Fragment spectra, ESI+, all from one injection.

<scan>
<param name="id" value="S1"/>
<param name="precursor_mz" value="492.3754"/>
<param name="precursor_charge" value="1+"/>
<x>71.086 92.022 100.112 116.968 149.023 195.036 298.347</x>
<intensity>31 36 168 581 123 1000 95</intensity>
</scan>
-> Fragments with one fitting formula: 149.023 C8H5O3+, 100.112 C6H14N+. RT = 354 s

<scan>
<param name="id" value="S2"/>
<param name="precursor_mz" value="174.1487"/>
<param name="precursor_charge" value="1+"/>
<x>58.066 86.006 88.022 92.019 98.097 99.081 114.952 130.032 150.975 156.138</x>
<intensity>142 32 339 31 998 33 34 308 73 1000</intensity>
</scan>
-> Composition C9H20NO2+; not identified further. RT = 353 s.
Ranked candidates for C9H21NO3 [M+H-H2O]+: Triisopropanolamine, CC(O)CN(CC(C)O)CC(C)O: 0.30; other: 0.70

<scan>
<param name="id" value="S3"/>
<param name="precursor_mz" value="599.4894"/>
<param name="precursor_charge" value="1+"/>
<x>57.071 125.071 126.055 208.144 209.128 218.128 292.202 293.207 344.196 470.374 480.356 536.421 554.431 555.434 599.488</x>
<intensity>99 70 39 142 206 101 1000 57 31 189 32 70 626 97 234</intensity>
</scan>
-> Fragments with one fitting formula: 125.071 C6H9N2O+, 57.071 C4H9+. RT = 353 s

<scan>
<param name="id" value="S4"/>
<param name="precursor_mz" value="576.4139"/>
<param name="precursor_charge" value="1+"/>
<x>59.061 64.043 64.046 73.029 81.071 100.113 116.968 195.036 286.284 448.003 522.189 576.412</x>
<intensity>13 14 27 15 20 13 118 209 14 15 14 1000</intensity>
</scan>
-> Fragments with one fitting formula: 100.113 C6H14N+, 81.071 C6H9+. RT = 353 s

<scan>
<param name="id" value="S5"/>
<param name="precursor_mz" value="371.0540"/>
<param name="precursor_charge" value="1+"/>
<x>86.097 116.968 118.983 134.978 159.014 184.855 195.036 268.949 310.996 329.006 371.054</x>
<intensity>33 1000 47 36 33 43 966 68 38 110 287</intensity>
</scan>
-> Reads as metal adduct ion. RT = 355 s

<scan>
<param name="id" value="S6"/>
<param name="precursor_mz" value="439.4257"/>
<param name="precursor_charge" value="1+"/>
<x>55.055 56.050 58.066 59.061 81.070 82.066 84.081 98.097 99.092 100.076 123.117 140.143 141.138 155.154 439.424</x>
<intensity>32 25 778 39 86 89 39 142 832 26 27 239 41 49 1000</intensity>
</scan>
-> Fragments with one fitting formula: 140.143 C9H18N+, 99.092 C5H11N2+, 98.097 C6H12N+, 82.066 C5H8N+, 81.070 C6H9+. RT = 355 s

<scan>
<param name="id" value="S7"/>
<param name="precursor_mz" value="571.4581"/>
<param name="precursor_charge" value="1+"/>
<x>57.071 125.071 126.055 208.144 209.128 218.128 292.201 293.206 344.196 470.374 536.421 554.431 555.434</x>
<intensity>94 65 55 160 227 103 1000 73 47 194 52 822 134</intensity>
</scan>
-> Tentative composition C34H59N4O3+. RT = 352 s

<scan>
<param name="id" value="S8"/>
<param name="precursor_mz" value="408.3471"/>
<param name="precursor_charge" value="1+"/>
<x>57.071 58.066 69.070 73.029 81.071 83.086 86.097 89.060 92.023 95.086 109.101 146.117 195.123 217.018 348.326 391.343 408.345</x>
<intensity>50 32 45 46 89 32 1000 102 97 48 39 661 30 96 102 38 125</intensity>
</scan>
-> C25H46NO3+; most likely C25H45NO3 as [M+H]+. No structure assigned. Class: Carboxylic acids and derivatives. RT = 353 s

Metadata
Organism: Homo sapiens
Acquired on: Q-Exactive MS
Study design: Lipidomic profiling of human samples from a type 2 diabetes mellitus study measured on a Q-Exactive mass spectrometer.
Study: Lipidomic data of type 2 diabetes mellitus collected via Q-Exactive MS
Keywords: metabolomics
Repository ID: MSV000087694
